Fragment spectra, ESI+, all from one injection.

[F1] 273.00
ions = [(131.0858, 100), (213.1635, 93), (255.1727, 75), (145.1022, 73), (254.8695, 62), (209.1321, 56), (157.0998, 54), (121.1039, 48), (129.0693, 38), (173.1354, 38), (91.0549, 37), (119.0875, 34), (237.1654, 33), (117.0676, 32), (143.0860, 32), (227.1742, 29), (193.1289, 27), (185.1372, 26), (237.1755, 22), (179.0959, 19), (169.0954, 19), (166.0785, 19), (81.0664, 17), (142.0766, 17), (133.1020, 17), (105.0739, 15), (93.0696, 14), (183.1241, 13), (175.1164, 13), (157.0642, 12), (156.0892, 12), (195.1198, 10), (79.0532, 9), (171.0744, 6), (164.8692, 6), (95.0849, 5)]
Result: Reads as inorganic or metal-containing ion. A better scan would help confirm this. Confidence 0.78. Observed at 17.3 min.

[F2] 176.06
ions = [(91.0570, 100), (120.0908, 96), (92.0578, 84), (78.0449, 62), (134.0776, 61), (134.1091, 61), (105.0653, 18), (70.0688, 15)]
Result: Reads as inorganic or metal-containing ion. A better scan would help confirm this. Confidence 0.78. Observed at 17.3 min.

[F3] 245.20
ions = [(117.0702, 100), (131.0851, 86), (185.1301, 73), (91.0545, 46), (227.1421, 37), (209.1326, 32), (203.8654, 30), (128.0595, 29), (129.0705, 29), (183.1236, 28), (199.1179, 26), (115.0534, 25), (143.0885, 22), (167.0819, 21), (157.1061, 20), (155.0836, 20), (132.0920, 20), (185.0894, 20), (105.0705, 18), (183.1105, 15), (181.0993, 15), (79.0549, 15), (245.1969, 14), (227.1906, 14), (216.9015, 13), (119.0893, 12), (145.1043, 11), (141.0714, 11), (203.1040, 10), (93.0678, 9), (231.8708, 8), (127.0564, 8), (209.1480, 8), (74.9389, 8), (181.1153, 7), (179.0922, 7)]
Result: Reads as inorganic or metal-containing ion. A better scan would help confirm this. Confidence 0.78. Observed at 17.3 min.

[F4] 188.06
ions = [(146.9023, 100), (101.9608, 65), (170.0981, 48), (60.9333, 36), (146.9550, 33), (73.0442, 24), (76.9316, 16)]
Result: Reads as inorganic or metal-containing ion. A better scan would help confirm this. Confidence 0.78. Observed at 17.3 min.

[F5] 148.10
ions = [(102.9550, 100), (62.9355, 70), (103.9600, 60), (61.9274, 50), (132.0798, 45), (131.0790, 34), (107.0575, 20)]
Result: Reads as inorganic or metal-containing ion. Confidence 0.80. Observed at 17.3 min.

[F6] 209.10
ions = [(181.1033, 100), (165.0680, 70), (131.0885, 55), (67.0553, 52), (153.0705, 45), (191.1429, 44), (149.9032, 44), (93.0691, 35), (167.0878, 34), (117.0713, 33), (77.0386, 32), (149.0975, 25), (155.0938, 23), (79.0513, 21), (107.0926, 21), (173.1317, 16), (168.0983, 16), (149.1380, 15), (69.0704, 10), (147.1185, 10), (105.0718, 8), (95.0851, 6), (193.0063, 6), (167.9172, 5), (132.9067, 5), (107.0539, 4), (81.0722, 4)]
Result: Reads as inorganic or metal-containing ion. A better scan would help confirm this. Confidence 0.78. Observed at 17.3 min.

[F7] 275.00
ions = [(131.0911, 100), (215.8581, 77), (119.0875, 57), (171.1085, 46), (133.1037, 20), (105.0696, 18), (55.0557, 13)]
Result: Reads as inorganic or metal-containing ion. A better scan would help confirm this. Confidence 0.78. Observed at 17.3 min.

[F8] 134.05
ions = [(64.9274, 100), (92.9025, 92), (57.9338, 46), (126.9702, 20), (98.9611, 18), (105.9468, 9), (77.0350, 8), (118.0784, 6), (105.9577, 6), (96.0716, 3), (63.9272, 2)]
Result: Reads as inorganic or metal-containing ion. Confidence 0.80. Observed at 17.3 min.

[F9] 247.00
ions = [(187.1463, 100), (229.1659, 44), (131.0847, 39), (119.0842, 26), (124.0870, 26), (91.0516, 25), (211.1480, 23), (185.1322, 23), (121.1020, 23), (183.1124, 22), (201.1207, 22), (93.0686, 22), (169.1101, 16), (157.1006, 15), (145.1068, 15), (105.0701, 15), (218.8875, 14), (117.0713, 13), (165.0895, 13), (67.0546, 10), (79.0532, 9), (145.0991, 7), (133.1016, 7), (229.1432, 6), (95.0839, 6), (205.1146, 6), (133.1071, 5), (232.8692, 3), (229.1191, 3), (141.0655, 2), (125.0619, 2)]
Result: Reads as inorganic or metal-containing ion. A better scan would help confirm this. Confidence 0.78. Observed at 17.3 min.

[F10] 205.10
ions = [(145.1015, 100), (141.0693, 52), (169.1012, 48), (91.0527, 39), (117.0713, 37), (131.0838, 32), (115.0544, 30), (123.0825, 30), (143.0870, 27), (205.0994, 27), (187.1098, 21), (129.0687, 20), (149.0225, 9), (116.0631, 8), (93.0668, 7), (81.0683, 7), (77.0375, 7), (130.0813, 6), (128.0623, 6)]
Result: Fragments with one fitting formula: 169.1012 C13H13+, 115.0544 C9H7+. Observed at 17.3 min.

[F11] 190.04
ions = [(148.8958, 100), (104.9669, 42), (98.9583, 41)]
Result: Reads as inorganic or metal-containing ion. A better scan would help confirm this. Confidence 0.78. Observed at 17.3 min.

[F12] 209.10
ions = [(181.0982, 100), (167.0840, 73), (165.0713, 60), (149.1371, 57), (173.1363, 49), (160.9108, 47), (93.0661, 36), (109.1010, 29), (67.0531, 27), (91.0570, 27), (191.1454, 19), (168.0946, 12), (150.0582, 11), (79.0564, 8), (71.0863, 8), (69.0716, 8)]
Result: Reads as inorganic or metal-containing ion. A better scan would help confirm this. Confidence 0.78. Observed at 17.3 min.

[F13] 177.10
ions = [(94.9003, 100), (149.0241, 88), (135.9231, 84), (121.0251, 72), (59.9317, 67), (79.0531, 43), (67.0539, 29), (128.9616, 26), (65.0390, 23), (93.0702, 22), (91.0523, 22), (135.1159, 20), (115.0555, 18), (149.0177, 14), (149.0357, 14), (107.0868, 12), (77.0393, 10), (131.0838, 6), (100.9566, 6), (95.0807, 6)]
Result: Fragments with one fitting formula: 93.0702 C7H9+, 67.0539 C5H7+, 65.0390 C5H5+. Observed at 17.3 min.

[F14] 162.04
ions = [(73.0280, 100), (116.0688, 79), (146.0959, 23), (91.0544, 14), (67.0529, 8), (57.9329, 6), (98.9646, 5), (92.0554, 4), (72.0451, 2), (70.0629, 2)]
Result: Fragments with one fitting formula: 73.0280 C3H5O2+. Observed at 17.3 min.

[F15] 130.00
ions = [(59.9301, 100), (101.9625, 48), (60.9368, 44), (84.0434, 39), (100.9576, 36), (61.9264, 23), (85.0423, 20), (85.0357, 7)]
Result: Reads as inorganic or metal-containing ion. Confidence 0.80. Observed at 17.3 min.

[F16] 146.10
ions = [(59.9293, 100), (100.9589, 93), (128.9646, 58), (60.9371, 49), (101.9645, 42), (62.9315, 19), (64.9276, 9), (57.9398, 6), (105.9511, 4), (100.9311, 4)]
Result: Reads as inorganic or metal-containing ion. Confidence 0.80. Observed at 17.3 min.

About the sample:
Organism: Mus musculus
Mass spectrometer: ABI Sciex 5600 TripleTOF
Study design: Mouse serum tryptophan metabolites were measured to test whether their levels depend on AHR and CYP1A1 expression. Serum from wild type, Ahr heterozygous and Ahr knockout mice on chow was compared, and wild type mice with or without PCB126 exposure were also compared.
Sample metadata: material: serum; genotype: Ahr knockout (Ahr-/-); treatment: none (chow diet)
Dataset: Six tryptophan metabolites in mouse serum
